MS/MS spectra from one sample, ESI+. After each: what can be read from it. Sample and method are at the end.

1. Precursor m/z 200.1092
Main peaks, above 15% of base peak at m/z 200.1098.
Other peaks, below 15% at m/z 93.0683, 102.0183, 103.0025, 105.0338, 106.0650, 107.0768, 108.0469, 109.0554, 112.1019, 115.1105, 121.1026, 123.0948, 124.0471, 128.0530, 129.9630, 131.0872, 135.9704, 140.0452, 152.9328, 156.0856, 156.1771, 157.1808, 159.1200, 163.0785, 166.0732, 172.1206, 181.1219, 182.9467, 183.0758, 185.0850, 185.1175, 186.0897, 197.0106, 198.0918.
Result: Best ion formula, uncertain: C13H14NO+. A better scan would help confirm this. Retention time: 4.5 min.

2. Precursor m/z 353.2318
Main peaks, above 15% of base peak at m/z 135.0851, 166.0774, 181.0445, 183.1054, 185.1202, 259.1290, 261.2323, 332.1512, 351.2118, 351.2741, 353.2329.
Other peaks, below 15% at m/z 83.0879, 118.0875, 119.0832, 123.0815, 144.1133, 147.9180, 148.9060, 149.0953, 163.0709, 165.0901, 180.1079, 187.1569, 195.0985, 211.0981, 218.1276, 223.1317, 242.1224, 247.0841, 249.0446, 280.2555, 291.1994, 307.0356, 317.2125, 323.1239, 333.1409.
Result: Best ion formula, uncertain: C20H33O5+. The call may need more than this one scan. Some main peaks are unassigned, so the spectrum may be mixed. Retention time: 4.6 min.

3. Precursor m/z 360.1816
Main peaks, above 15% of base peak at m/z 105.0372, 163.0780 [C10H11O2+], 164.0855.
Other peaks, below 15% at m/z 88.9929, 106.0432, 107.0892, 119.0898, 121.0698, 145.1006, 149.0609 [C9H9O2+], 159.0966, 161.1399, 169.0840, 179.1135, 181.0909, 181.1230 [C11H17O2+], 185.1391, 189.1063, 192.0645, 207.1457, 228.1334, 265.1796, 271.1494, 285.1569, 291.1919, 294.1095, 295.0886, 318.0770, 323.2489, 325.1279, 333.1010, 338.1519, 341.2052, 342.1958, 343.1633, 343.3145.
Result: Best ion formula, uncertain: C20H26NO5+. A better scan would help confirm this. (p = 0.88). Retention time: 4.6 min.

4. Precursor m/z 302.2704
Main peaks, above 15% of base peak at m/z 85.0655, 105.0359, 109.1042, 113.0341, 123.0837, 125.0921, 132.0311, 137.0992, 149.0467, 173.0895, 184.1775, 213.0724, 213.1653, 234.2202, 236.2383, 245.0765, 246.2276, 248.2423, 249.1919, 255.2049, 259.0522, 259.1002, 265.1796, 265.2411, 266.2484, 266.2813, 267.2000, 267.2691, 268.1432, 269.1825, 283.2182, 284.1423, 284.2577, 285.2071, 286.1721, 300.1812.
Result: Best ion formula, uncertain: C17H36NO3+. Some main peaks are unassigned, so the spectrum may be mixed. Retention time: 4.6 min.

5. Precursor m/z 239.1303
Main peaks, above 15% of base peak at m/z 105.0366, 149.0238, 163.0769 [C10H11O2+], 164.0830.
Other peaks, below 15% at m/z 77.0415, 91.0562 [C7H7+], 96.0548, 106.0387, 117.0943, 118.1221, 121.1070, 121.9221, 133.1069, 135.0865, 137.0970 [C9H13O+], 140.1088, 145.1030 [C11H13+], 151.0752, 162.9543, 162.9847, 175.1539, 177.0540, 177.1167, 178.0623, 198.0416, 201.0404, 201.1194, 210.1328, 215.0531, 215.0852, 217.0487, 218.1306, 220.1434, 223.0907, 223.1338, 239.1282 [precursor].
Result: Ion C13H19O4+, likely [M+H]+ of C13H18O4; structure open. (p = 0.80). Retention time: 4.6 min.
Ranked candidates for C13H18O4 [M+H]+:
1-(2-hydroxypropoxy)propan-2-yl benzoate, CC(O)COCC(C)OC(=O)c1ccccc1: 0.10
1-(1-hydroxypropan-2-yloxy)propan-2-yl benzoate, CC(CO)OCC(C)OC(=O)c1ccccc1: 0.06
none of these: 0.84

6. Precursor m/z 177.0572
Main peaks, above 15% of base peak at m/z 149.0258 [C8H5O3+].
Other peaks, below 15% at m/z 80.0291, 150.0289, 167.0373, 177.0580 [precursor].
Result: [M+H-H2O]+ of C10H10O4; best candidate, uncertain: Monoethyl phthalate, CCOC(=O)c1ccccc1C(=O)O. A better scan would help confirm this. (p = 0.70). Retention time: 4.7 min.
Ranked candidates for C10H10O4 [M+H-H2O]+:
Monoethyl phthalate, CCOC(=O)c1ccccc1C(=O)O: 0.70
none of these: 0.30

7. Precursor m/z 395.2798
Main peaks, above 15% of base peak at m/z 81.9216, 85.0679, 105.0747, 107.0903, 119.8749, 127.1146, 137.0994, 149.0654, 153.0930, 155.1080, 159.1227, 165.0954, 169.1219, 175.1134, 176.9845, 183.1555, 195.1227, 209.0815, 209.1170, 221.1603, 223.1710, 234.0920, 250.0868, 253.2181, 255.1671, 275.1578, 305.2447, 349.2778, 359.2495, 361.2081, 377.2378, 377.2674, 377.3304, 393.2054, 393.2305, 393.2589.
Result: Best ion formula, uncertain: C23H39O5+. A better scan would help confirm this. Some main peaks are unassigned, so the spectrum may be mixed. Retention time: 4.7 min.

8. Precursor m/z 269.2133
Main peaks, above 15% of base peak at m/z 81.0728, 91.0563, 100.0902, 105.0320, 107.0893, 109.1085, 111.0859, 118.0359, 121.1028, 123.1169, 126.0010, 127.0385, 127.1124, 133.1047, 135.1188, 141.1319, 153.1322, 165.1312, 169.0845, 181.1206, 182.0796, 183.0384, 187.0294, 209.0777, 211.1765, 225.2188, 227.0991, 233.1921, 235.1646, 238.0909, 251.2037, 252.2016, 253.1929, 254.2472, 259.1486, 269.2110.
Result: Ion formula C16H29O3+; adduct and structure open. Some main peaks are unassigned, so the spectrum may be mixed. Retention time: 4.7 min.

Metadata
Sample origin: Homo sapiens
Mass spectrometer: maXis
Preparation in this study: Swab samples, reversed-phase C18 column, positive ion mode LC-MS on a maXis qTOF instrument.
This injection: material: swab, nose; method: C18 column, positive mode, maXis
Study: Surferbiome Morocco
Keywords: surferbiome, americangut
MassIVE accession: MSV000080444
